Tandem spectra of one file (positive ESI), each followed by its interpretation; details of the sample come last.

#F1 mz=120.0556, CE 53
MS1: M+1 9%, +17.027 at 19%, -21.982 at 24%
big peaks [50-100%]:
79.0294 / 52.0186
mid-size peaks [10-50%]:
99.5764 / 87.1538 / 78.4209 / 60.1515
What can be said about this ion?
Composition C6H6N3+; not identified further. RT 4.1 min.
Peak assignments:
- 52.0186: C3H2N+ loss of C3H4N2
- 79.0294: C4H3N2+ loss of C2H3N

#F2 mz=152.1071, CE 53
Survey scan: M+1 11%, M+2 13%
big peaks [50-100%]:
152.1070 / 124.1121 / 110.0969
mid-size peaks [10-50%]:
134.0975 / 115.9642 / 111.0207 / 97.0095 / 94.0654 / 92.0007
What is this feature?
Best ion formula, uncertain: C9H14NO+. RT 4.1 min.
Peak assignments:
- 94.0654: C6H8N+ loss of C3H6O
- 110.0969: C7H12N+ loss of C2H2O
- 124.1121: C8H14N+ loss of CO
- 134.0975: C9H12N+ loss of H2O
- 152.1070: precursor

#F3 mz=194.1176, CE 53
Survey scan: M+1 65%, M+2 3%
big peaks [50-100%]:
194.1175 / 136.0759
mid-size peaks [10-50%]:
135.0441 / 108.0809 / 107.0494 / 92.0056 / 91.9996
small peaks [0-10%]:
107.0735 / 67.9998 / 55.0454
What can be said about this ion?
Losses from the precursor: C3H9N to 135.0441. RT 4.3 min.

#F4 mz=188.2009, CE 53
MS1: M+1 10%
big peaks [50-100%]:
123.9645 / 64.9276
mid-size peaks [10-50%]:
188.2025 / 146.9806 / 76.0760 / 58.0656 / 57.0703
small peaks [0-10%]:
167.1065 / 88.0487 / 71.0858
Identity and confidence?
Composition C11H26NO+; not identified further. Much of the strong signal is not assigned to this ion. RT 4.4 min.

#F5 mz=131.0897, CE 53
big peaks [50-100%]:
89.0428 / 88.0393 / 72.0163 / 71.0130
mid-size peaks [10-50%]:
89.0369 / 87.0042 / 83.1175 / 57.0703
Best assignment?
Composition C6H12NO2+; not identified further. The selected precursor is its M+1 isotope peak. The spectrum may be mixed. RT 4.4 min.

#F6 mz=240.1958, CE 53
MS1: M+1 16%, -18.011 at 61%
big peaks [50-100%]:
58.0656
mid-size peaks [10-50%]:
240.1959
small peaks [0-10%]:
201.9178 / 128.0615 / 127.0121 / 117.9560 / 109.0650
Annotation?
Best ion formula, uncertain: C14H26NO2+. RT 4.5 min.
Peak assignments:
- 58.0656: C3H8N+
- 109.0650: C7H9O+
- 240.1959: precursor

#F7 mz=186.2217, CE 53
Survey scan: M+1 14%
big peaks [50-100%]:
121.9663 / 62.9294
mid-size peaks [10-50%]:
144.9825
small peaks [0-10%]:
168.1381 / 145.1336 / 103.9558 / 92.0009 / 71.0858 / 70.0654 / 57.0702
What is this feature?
Composition C12H28N+; not identified further. Much of the strong signal is not assigned to this ion. RT 4.5 min.

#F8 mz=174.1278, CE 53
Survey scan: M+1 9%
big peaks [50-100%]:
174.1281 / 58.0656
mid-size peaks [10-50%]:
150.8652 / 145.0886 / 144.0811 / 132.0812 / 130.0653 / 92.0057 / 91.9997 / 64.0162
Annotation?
Best ion formula, uncertain: C12H16N+. This spectrum alone may not be enough to confirm it. RT 4.5 min.
Peak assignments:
- 58.0656: C3H8N+
- 130.0653: C9H8N+ loss of C3H8
- 132.0812: C9H10N+ loss of C3H6
- 144.0811: C10H10N+ loss of C2H6
- 145.0886: C10H11N+•
- 174.1281: precursor

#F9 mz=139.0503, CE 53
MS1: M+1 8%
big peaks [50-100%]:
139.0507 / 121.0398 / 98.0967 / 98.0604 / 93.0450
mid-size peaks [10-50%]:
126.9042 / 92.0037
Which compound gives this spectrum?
Ion C6H7N2O2+, likely [M+H]+ of C6H6N2O2; structure open. RT 4.7 min.
Structure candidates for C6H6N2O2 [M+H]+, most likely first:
- Urocanic acid, O=C(O)C=Cc1cnc[nH]1, p=0.47
- 2-aminonicotinic acid, Nc1ncccc1C(=O)O, p=0.04
- other, p=0.49
Peak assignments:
- 93.0450: C5H5N2+ loss of CH2O2
- 121.0398: C6H5N2O+ loss of H2O
- 139.0507: precursor

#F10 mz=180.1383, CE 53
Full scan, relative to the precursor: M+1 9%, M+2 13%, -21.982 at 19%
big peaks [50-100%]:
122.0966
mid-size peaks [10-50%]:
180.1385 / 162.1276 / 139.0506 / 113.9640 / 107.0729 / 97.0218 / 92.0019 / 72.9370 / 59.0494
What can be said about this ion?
Composition C11H18NO+; not identified further. A better scan would help confirm this. RT 4.7 min.
Peak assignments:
- 59.0494: C3H7O+
- 107.0729: C7H9N+•
- 122.0966: C8H12N+ loss of C3H6O
- 162.1276: C11H16N+ loss of H2O
- 180.1385: precursor

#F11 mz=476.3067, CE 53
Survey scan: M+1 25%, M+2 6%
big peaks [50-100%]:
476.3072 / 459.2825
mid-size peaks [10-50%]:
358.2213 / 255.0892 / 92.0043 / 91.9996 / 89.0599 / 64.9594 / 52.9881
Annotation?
Losses from the precursor: NH3 to 459.2825. RT 4.7 min.

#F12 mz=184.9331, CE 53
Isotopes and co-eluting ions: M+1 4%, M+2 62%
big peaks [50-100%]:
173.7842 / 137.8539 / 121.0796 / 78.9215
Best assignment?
Reads as inorganic or metal-containing ion. RT 4.8 min.

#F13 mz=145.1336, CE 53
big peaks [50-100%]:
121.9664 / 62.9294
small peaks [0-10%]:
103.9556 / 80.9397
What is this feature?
Best ion formula, uncertain: C7H17N2O+. Another ion of the same compound would help confirm this. Much of the strong signal is not assigned to this ion. The spectrum may be mixed. RT 4.9 min.

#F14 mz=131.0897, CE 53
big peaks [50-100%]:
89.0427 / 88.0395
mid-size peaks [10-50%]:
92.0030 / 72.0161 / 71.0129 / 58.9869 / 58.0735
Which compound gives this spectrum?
Composition C6H12NO2+; not identified further. The selected precursor is its M+1 isotope peak. The spectrum may be mixed. RT 4.9 min.

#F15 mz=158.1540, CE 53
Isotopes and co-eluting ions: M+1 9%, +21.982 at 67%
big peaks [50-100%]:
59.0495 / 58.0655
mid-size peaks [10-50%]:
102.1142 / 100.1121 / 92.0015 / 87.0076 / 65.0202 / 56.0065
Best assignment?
Best ion formula, uncertain: C9H20NO+. RT 5.0 min.
Structure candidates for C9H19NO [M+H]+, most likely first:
- 2,2,6,6-Tetramethyl-4-piperidinol, CC1(C)CC(O)CC(C)(C)N1, p=0.11
- 2-ethyl-4,4,6-trimethyl-1,3-oxazinane, CCC1NC(C)(C)CC(C)O1, p=0.06
- other, p=0.83
Peak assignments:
- 58.0655: C3H8N+
- 59.0495: C3H7O+ loss of C6H13N
- 100.1121: C6H14N+ loss of C3H6O

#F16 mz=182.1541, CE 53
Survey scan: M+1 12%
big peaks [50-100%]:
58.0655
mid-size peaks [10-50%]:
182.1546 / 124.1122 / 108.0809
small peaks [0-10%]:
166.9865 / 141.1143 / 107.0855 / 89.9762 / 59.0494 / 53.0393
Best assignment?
Ion C11H20NO+, likely [M+H]+ of C11H19NO; structure open. RT 5.0 min.
Peak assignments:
- 53.0393: C4H5+
- 58.0655: C3H8N+
- 59.0494: C3H7O+
- 107.0855: C8H11+ loss of C3H9NO
- 108.0809: C7H10N+ loss of C4H10O
- 124.1122: C8H14N+ loss of C3H6O
- 182.1546: precursor

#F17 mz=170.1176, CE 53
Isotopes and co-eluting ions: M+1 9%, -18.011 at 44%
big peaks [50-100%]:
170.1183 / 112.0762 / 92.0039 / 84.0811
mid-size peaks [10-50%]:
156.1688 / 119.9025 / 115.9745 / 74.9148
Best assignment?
Best ion formula, uncertain: C9H16NO2+. RT 5.1 min.

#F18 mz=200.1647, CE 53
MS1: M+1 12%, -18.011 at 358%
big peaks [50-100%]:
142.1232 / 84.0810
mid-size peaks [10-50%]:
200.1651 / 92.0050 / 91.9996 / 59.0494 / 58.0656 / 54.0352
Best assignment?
Best ion formula, uncertain: C11H22NO2+. RT 5.1 min.
Peak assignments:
- 58.0656: C3H8N+
- 59.0494: C3H7O+
- 84.0810: C5H10N+
- 142.1232: C8H16NO+ loss of C3H6O
- 200.1651: precursor

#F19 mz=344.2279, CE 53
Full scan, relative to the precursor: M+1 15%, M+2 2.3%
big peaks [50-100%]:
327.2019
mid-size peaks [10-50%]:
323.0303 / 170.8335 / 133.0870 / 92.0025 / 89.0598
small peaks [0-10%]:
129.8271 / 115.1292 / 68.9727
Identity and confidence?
[M+NH4]+ of C14H30O8, probably heptaethylene glycol, OCCOCCOCCOCCOCCOCCOCCO. A better scan would help confirm this. RT 5.1 min.
Structure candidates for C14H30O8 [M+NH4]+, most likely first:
- heptaethylene glycol, OCCOCCOCCOCCOCCOCCOCCO, p=0.81
- other, p=0.19
Peak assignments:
- 89.0598: C4H9O2+
- 133.0870: C6H13O3+
- 327.2019: C14H31O8+ loss of NH3

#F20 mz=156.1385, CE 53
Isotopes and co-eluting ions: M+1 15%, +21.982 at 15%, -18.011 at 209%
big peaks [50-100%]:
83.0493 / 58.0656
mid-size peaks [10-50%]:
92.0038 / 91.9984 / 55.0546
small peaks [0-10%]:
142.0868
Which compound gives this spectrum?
Tentatively Triacetonamine, CC1(C)CC(=O)CC(C)(C)N1 (C9H17NO, [M+H]+). RT 5.1 min.
Structure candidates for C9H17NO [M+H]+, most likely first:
- Triacetonamine, CC1(C)CC(=O)CC(C)(C)N1, p=0.61
- 6-amino-2,6-dimethylhept-2-en-4-one, CC(C)=CC(=O)CC(C)(C)N, p=0.07
- 6-amino-2-methyloct-2-en-4-one, CCC(N)CC(=O)C=C(C)C, p=0.03
- other, p=0.29
Peak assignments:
- 55.0546: C4H7+
- 58.0656: C3H8N+ loss of C6H10O
- 83.0493: C5H7O+ loss of C4H11N

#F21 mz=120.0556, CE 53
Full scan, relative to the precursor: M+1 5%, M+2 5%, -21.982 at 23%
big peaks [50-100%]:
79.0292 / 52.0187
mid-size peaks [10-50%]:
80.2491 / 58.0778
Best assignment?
Composition C6H6N3+; not identified further. RT 5.2 min.
Peak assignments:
- 52.0187: C3H2N+ loss of C3H4N2
- 79.0292: C4H3N2+ loss of C2H3N

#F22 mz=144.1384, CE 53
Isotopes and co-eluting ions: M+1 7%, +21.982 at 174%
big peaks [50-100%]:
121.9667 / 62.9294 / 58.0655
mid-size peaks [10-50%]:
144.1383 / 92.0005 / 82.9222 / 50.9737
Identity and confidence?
Composition C8H18NO+; not identified further. A better scan would help confirm this. Much of the strong signal is not assigned to this ion. RT 5.3 min.

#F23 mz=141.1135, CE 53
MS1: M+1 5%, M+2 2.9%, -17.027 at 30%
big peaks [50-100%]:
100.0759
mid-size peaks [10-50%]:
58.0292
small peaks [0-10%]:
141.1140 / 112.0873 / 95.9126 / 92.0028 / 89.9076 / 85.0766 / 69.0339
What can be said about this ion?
Best ion formula, uncertain: C6H13N4+. A better scan would help confirm this. Much of the strong signal is not assigned to this ion. RT 5.3 min.

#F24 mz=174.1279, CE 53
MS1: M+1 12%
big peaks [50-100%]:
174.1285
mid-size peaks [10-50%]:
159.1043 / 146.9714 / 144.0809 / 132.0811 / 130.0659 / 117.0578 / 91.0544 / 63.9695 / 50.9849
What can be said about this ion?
Tentatively 2,2,4-Trimethyl-1,2-dihydroquinoline, CC1=CC(C)(C)Nc2ccccc21 (C12H15N, [M+H]+). RT 5.3 min.
Structure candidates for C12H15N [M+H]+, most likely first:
- 2,2,4-Trimethyl-1,2-dihydroquinoline, CC1=CC(C)(C)Nc2ccccc21, p=0.66
- 1-methyl-3-propan-2-ylindole, CC(C)c1cn(C)c2ccccc12, p=0.03
- other, p=0.31
Peak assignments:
- 91.0544: C7H7+ loss of C5H9N
- 117.0578: C8H7N+•
- 130.0659: C9H8N+ loss of C3H8
- 132.0811: C9H10N+ loss of C3H6
- 144.0809: C10H10N+ loss of C2H6
- 159.1043: C11H13N+•
- 174.1285: precursor

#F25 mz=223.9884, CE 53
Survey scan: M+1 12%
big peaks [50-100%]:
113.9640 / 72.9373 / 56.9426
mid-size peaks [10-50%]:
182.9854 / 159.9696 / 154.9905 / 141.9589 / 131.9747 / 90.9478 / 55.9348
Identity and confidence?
Reads as inorganic or metal-containing ion. RT 5.3 min.

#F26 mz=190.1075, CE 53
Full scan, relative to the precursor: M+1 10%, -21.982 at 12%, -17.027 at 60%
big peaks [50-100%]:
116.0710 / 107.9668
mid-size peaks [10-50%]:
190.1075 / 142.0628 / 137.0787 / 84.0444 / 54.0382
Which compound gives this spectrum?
Composition C8H16NO4+; not identified further. A better scan would help confirm this. RT 5.3 min.
Peak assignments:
- 84.0444: C4H6NO+
- 116.0710: C5H10NO2+ loss of C3H6O2
- 190.1075: precursor

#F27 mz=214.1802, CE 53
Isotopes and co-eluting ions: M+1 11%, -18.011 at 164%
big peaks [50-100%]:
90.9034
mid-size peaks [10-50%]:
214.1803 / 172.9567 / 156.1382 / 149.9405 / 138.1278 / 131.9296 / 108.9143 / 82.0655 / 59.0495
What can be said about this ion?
Best ion formula, uncertain: C12H24NO2+. Another ion of the same compound would help confirm this. Much of the strong signal is not assigned to this ion. RT 5.5 min.

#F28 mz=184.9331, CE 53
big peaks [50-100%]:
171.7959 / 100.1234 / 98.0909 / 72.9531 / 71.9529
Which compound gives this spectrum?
Reads as inorganic or metal-containing ion. RT 5.6 min.

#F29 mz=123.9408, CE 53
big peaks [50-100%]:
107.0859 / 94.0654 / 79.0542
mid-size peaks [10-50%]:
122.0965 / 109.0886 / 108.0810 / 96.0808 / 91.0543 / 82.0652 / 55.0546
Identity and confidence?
Unassigned. The spectrum may be mixed. RT 5.6 min.

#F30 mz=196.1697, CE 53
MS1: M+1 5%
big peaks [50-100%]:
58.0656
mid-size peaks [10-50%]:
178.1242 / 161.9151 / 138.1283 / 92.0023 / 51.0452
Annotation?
No confident match or formula. RT 5.6 min.

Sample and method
MS platform: Thermo Q Exactive Orbitrap
Run type: blank
Study: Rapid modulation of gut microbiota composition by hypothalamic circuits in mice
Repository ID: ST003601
